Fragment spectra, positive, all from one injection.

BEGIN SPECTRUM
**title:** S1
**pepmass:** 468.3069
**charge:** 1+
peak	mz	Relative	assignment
1	67.0546	55	C5H7+
2	70.0654	145	C4H8N+
3	81.0701	54	C6H9+
4	86.0967	57	C5H12N+
5	89.0598	46
6	93.0700	67	C7H9+
7	95.0605	60	C5H7N2+
8	95.0857	61	C7H11+
9	107.0856	42	C8H11+
10	109.1014	48	C8H13+
11	110.0715	967	C5H8N3+
12	111.0747	50
13	121.1014	49	C9H13+
14	133.0653	45	C9H9O+
15	156.0769	999	C6H10N3O2+
16	157.0802	68
17	180.1020	140	C10H14NO2+
18	181.1061	45
19	238.1071	42	C12H16NO4+
20	277.2158	56	C18H29O2+ (C6H13N3O4 lost)
21	285.1606	39
22	301.1550	42
23	344.1121	49
24	344.1732	142
25	345.1446	130
26	422.3017	102	C23H40N3O4+ (CH2O2 lost)
27	423.3057	46
28	468.3068	718	precursor
END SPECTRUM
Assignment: Tentative composition C24H42N3O6+. RT = 198 s

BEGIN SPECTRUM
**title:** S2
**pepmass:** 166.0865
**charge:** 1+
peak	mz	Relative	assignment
1	84.9598	688
2	102.9704	146
3	103.0544	28
4	107.0493	26
5	120.0810	999	C8H10N+ phenylalanine immonium
6	120.9811	66
7	121.0844	93
8	125.0712	20
9	125.9866	26
10	131.0496	37
11	143.9971	52
12	152.0622	34
13	166.0866	60	precursor
END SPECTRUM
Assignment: Likely Phenylalanine, NC(Cc1ccccc1)C(=O)O (C9H11NO2, [M+H]+). RT = 199 s.
Candidates for C9H11NO2 [M+H]+, with the chance of each: 0.83 Phenylalanine, NC(Cc1ccccc1)C(=O)O; 0.17 other

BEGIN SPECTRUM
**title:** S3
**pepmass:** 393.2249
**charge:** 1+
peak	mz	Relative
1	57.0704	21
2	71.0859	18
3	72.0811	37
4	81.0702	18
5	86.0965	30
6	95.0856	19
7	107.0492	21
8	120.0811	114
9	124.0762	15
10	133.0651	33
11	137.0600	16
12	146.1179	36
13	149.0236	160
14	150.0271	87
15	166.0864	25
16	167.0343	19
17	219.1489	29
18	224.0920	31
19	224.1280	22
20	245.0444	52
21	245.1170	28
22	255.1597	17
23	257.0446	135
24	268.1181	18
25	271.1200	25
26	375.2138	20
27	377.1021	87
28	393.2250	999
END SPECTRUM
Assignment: Neutral losses: H2O to 375.2138. By mass alone: 146.1179 C7H16NO2+, 137.0600 C8H9O2+, 124.0762 C7H10NO+, 120.0811 C8H10N+, 107.0492 C7H7O+, 95.0856 C7H11+, 86.0965 C5H12N+, 81.0702 C6H9+, 72.0811 C4H10N+, 71.0859 C5H11+, 57.0704 C4H9+. Possible markers: 120.0811 (phenylalanine immonium), 86.0965 (leucine or isoleucine immonium). No confident formula. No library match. RT = 200 s

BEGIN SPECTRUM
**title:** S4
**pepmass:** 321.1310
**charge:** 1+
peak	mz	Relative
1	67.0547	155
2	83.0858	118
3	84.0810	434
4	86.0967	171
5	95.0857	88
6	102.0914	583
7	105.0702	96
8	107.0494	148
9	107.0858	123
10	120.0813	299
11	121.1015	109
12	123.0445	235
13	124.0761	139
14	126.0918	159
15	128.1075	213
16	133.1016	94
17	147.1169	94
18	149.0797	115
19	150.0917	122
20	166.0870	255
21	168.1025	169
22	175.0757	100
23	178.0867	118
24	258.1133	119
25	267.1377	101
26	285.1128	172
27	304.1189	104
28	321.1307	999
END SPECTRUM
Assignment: By mass alone: 168.1025 C9H14NO2+, 166.0870 C9H12NO2+, 150.0917 C9H12NO+, 147.1169 C11H15+, 133.1016 C10H13+, 128.1075 C7H14NO+, 126.0918 C7H12NO+, 124.0761 C7H10NO+, 123.0445 C7H7O2+, 121.1015 C9H13+, 120.0813 C8H10N+, 107.0858 C8H11+, 107.0494 C7H7O+, 105.0702 C8H9+, 102.0914 C5H12NO+, 95.0857 C7H11+, 86.0967 C5H12N+, 84.0810 C5H10N+, 83.0858 C6H11+, 67.0547 C5H7+. Possible markers: 120.0813 (phenylalanine immonium), 86.0967 (leucine or isoleucine immonium), 84.0810 (lysine or pipecolate immonium). No confident formula. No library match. RT = 200 s

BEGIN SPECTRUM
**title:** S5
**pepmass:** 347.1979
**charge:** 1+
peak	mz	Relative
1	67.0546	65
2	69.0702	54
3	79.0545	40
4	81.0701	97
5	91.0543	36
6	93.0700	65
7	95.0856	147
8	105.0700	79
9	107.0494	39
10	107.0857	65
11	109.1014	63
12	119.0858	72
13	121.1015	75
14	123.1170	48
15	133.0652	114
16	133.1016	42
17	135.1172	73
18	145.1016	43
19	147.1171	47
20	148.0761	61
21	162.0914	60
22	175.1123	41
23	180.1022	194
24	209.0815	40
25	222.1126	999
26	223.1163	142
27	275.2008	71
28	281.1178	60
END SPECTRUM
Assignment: By mass alone: 135.1172 C10H15+, 121.1015 C9H13+, 119.0858 C9H11+, 109.1014 C8H13+, 107.0857 C8H11+, 105.0700 C8H9+, 95.0856 C7H11+, 93.0700 C7H9+, 81.0701 C6H9+, 69.0702 C5H9+, 67.0546 C5H7+. Formula candidates: C19H27N2O4+ 0.10. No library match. RT = 207 s

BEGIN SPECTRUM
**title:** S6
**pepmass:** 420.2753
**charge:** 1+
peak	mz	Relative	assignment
1	62.0605	32	C2H8NO+
2	79.0544	23	C6H7+
3	81.0701	20	C6H9+
4	91.8882	44
5	91.8907	26
6	93.0699	34	C7H9+
7	95.0856	45	C7H11+
8	105.0699	27	C8H9+
9	115.0756	26	C6H11O2+
10	119.0858	21	C9H11+
11	121.1014	29	C9H13+
12	123.0807	21	C8H11O+
13	124.0763	26	C7H10NO+
14	133.0653	49	C9H9O+
15	133.1017	38	C10H13+
16	147.1170	22	C11H15+
17	162.0917	39	C10H12NO+
18	180.1022	59	C10H14NO2+
19	191.1071	22	C12H15O2+
20	206.0815	68	C11H12NO3+
21	239.9465	21
22	266.1020	52	C13H16NO5+ (C11H22 lost)
23	297.1220	21
24	330.7986	21
25	399.2888	25
26	399.6842	21
27	403.2077	25
28	420.2747	999	precursor
END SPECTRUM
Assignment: Tentative composition C24H38NO5+. RT = 208 s

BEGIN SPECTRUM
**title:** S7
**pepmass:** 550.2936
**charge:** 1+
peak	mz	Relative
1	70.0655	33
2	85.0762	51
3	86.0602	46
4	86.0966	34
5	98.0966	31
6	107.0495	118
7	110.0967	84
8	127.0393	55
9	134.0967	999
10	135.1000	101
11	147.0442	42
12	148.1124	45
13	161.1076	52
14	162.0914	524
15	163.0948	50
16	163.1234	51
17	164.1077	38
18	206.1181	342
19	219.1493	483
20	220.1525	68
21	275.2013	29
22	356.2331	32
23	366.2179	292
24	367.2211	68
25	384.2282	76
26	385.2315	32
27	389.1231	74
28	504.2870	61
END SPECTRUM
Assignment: By mass alone: 163.1234 C10H15N2+, 161.1076 C10H13N2+, 134.0967 C9H12N+, 127.0393 C6H7O3+, 110.0967 C7H12N+, 107.0495 C7H7O+, 85.0762 C4H9N2+. Formula candidates: C31H40N3O6+ 0.10. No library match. RT = 208 s

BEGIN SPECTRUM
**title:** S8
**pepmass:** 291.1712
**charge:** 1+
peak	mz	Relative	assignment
1	81.0700	45	C6H9+
2	83.0857	24
3	91.0543	23
4	91.8892	33
5	93.0700	33
6	95.0856	53	C7H11+ (C9H12N2O3 lost)
7	101.0598	26
8	106.0652	25
9	107.0857	25
10	108.0809	28
11	119.0859	44	C9H11+ (C7H12N2O3 lost)
12	133.1017	24
13	166.0865	999	C9H12NO2+ (C7H11NO lost)
14	167.0897	102
15	168.1021	109	C9H14NO2+ (C7H9NO lost)
16	173.1329	39
17	191.1433	28
18	201.0556	26
19	209.1540	38
20	219.1384	21
21	221.0811	51
22	233.0809	39
23	235.1093	23
24	275.1281	64
END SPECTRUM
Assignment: Tentative composition C16H23N2O3+. RT = 214 s.
Candidates for C16H22N2O3 [M+H]+, with the chance of each: 0.06 3-[N-(cyclohexylcarbamoyl)anilino]propanoic acid, O=C(O)CCN(C(=O)NC1CCCCC1)c1ccccc1; 0.04 3-[N-(cyclopentylmethylcarbamoyl)anilino]propanoic acid, O=C(O)CCN(C(=O)NCC1CCCC1)c1ccccc1; 0.90 other

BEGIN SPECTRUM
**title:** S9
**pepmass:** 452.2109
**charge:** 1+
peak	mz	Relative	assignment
1	81.0701	100	C6H9+
2	84.0810	62	C5H10N+
3	91.8896	45
4	95.0605	41
5	95.0855	59	C7H11+
6	105.0007	50	C3H5O2S+
7	105.0701	49	C8H9+
8	110.0715	180
9	120.0116	200	C3H6NO2S+
10	122.0273	999	C3H8NO2S+
11	133.0653	81	C9H9O+
12	133.1016	59	C10H13+
13	156.0770	121
14	173.0601	43	C11H9O2+
15	191.1074	63	C12H15O2+
16	215.1069	118	C14H15O2+
17	225.1278	112	C16H17O+
18	227.1282	78	C12H19O4+
19	243.1379	137	C16H19O2+
20	267.1746	273	C19H23O+ (C4H11NO5S lost)
21	268.1783	42
22	285.1852	779	C19H25O2+ (C4H9NO4S lost)
23	286.1884	140
24	316.1183	44	C17H18NO5+ (C6H16OS lost)
25	317.1580	158	C19H25O2S+ (C4H9NO4 lost)
26	331.1909	160	C20H27O4+ (C3H7NO2S lost)
27	406.2059	116	C22H32NO4S+ (CH2O2 lost)
28	406.3059	61
END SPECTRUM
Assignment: Ion C23H34NO6S+, likely [M+H]+ of C23H33NO6S; structure open. RT = 214 s

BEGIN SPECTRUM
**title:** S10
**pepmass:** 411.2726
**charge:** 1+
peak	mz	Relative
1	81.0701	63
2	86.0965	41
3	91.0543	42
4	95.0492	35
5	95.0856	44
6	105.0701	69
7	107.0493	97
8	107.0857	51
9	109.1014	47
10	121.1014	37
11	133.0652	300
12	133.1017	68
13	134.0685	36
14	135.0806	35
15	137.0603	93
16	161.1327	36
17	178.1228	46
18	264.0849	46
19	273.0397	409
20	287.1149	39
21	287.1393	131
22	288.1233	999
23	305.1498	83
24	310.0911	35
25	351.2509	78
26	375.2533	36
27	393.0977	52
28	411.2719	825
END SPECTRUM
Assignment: By mass alone: 137.0603 C8H9O2+, 133.1017 C10H13+, 107.0857 C8H11+, 107.0493 C7H7O+, 105.0701 C8H9+, 81.0701 C6H9+. No confident formula. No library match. RT = 217 s

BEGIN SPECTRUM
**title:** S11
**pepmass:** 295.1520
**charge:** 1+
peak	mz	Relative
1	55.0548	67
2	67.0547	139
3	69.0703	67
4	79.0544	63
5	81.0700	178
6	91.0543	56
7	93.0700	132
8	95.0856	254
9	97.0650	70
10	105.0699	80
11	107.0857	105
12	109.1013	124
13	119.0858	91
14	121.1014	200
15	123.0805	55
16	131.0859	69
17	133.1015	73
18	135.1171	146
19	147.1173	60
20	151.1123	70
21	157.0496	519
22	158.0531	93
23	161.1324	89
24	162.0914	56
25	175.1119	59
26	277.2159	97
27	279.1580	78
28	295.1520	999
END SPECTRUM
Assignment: By mass alone: 161.1324 C12H17+, 151.1123 C10H15O+, 135.1171 C10H15+, 133.1015 C10H13+, 131.0859 C10H11+, 123.0805 C8H11O+, 121.1014 C9H13+, 119.0858 C9H11+, 109.1013 C8H13+, 107.0857 C8H11+, 105.0699 C8H9+, 97.0650 C6H9O+, 95.0856 C7H11+, 93.0700 C7H9+, 91.0543 C7H7+, 81.0700 C6H9+, 79.0544 C6H7+, 69.0703 C5H9+, 67.0547 C5H7+, 55.0548 C4H7+. Formula candidates: C14H24NaO5+ 0.10. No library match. RT = 217 s

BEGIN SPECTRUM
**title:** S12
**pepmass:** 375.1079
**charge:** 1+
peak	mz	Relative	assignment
1	81.0700	45	C6H9+
2	91.8901	34
3	95.0856	36	C7H11+
4	99.0442	23
5	109.1014	35	C8H13+
6	121.1015	24
7	123.0441	24
8	123.0804	28
9	133.0651	33	C9H9O+
10	133.1014	25
11	135.1172	28
12	139.0371	31
13	161.1327	26
14	217.1224	24
15	245.1174	48	C15H17O3+ (C4H2O5 lost)
16	261.1828	92
17	277.1800	26
18	299.0546	75	C16H11O6+ (C3H8O2 lost)
19	305.1747	42
20	327.0507	52	C17H11O7+ (C2H8O lost)
21	345.0607	718	C17H13O8+ (C2H6 lost)
22	345.0822	30
23	346.0638	145
24	357.2037	24
25	359.2193	38
26	360.0844	238	C18H16O8+•
27	361.0870	39
28	375.1078	999	precursor
END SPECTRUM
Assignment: Ion C19H19O8+, likely [M+H]+ of C19H18O8; structure open. Class: Flavonoids. RT = 219 s.
Candidates for C19H18O8 [M+H]+, with the chance of each: 0.08 Ternatin, COc1cc(-c2oc3c(OC)c(OC)cc(O)c3c(=O)c2OC)ccc1O; 0.05 skullcapflavone II, COc1cccc(O)c1-c1cc(=O)c2c(O)c(OC)c(OC)c(OC)c2o1; 0.04 8-Methoxycirsilineol, COc1cc(-c2cc(=O)c3c(O)c(OC)c(OC)c(OC)c3o2)ccc1O; 0.83 other

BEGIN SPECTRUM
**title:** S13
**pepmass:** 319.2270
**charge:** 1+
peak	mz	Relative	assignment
1	81.0701	137	C6H9+
2	93.0699	81	C7H9+
3	95.0856	145	C7H11+
4	99.0441	45	C5H7O2+
5	105.0700	74	C8H9+
6	107.0857	149	C8H11+
7	109.1014	57	C8H13+
8	119.0858	119	C9H11+
9	121.1014	75	C9H13+ (C11H18O3 lost)
10	123.0807	113	C8H11O+ (C12H20O2 lost)
11	133.1016	80	C10H13+ (C10H18O3 lost)
12	135.1172	110	C10H15+ (C10H16O3 lost)
13	137.0602	130	C8H9O2+ (C12H22O lost)
14	145.1015	101	C11H13+ (C9H18O3 lost)
15	147.1170	67	C11H15+ (C9H16O3 lost)
16	159.1170	91	C12H15+ (C8H16O3 lost)
17	161.1325	45	C12H17+ (C8H14O3 lost)
18	163.1119	73	C11H15O+ (C9H16O2 lost)
19	173.1330	58	C13H17+ (C7H14O3 lost)
20	187.1485	67	C14H19+ (C6H12O3 lost)
21	189.1643	104	C14H21+ (C6H10O3 lost)
22	191.1436	63	C13H19O+ (C7H12O2 lost)
23	194.1182	999
24	195.1218	93
25	201.1283	47	C14H17O+ (C6H14O2 lost)
26	219.1382	232	C14H19O2+ (C6H12O lost)
27	237.1486	65	C14H21O3+ (C6H10 lost)
28	301.2163	173	C20H29O2+ (H2O lost)
END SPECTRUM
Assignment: Composition C20H31O3+; not identified further. RT = 220 s

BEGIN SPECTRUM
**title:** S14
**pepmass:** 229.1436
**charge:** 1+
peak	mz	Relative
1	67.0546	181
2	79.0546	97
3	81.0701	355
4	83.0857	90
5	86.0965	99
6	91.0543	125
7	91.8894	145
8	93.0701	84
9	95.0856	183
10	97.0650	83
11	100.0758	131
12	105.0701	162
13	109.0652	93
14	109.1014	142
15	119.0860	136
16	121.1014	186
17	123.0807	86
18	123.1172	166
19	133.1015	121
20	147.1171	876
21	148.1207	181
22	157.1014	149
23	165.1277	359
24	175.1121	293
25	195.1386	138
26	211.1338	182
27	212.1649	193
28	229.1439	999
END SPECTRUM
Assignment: Neutral losses: H2O to 211.1338, 3 H2O to 175.1121, CH2O2 + H2O to 165.1277, C6H10O4 to 83.0857. By mass alone: 165.1277 C11H17O+, 123.1172 C9H15+, 123.0807 C8H11O+, 121.1014 C9H13+, 109.1014 C8H13+, 109.0652 C7H9O+, 97.0650 C6H9O+, 95.0856 C7H11+, 93.0701 C7H9+, 86.0965 C5H12N+, 83.0857 C6H11+, 81.0701 C6H9+, 79.0546 C6H7+, 67.0546 C5H7+. No confident formula. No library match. RT = 221 s

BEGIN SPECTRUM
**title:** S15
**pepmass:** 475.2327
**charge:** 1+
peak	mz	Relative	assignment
1	81.0337	381	C5H5O+
2	89.0235	183	C3H5O3+
3	95.0492	999	C6H7O+
4	95.0856	167	C7H11+
5	107.0858	278	C8H11+
6	109.0651	194	C7H9O+
7	119.0858	209	C9H11+
8	121.1014	222	C9H13+
9	123.0808	170	C8H11O+
10	133.1015	188	C10H13+
11	135.1172	198	C10H15+
12	145.0652	242	C10H9O+
13	145.1013	217	C11H13+
14	157.1014	181	C12H13+
15	159.0809	281	C11H11O+
16	159.1170	168	C12H15+
17	171.1171	246	C13H15+
18	173.0966	312	C12H13O+
19	177.0914	196	C11H13O2+
20	185.0966	841	C13H13O+
21	187.1122	220	C13H15O+
22	199.1123	455	C14H15O+
23	245.1176	432	C15H17O3+
24	351.1963	392	C23H27O3+ (C3H8O5 lost)
25	369.2064	168	C23H29O4+ (C3H6O4 lost)
26	379.1907	193	C24H27O4+ (C2H8O4 lost)
27	397.2014	507	C24H29O5+ (C2H6O3 lost)
28	398.2046	173
END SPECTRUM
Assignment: Ion C26H35O8+, likely [M+H]+ of C26H34O8; structure open. RT = 221 s

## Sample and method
Sample origin: Homo sapiens
Mass spectrometer: Q Exactive
Study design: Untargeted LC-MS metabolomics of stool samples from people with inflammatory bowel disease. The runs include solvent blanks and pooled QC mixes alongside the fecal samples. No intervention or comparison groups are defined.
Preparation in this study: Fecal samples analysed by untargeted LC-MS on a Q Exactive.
Material: feces
Clinical group: inflammatory bowel disease
Title: IBD Stool Samples Metabolomics
Accession: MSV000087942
